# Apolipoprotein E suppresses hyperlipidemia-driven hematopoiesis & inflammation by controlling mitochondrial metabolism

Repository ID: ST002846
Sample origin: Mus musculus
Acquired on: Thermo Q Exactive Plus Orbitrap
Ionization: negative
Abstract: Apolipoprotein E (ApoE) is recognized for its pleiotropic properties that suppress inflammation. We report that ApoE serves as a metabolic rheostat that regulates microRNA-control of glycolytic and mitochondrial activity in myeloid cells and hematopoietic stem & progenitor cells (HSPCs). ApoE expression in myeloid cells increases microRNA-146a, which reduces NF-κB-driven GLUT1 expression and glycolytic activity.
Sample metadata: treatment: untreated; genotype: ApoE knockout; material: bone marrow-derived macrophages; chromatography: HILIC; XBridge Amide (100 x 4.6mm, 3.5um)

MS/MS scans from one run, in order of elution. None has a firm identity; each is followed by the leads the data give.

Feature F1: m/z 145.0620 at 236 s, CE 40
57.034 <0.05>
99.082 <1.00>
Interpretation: Best ion formula, uncertain: C5H9N2O3-. Some main peaks are unassigned, so the spectrum may be mixed. The spectrum may be mixed.

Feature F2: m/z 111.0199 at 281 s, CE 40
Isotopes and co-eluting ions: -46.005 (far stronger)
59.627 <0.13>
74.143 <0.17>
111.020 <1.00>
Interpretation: The ion is C4H3N2O2-. A better scan would help confirm this.

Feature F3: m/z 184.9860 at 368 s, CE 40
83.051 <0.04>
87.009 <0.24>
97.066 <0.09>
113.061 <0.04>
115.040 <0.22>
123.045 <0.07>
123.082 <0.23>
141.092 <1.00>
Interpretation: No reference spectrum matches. Formula: undetermined. Small ions: 87.009 C3H3O3-. The spectrum may be mixed.
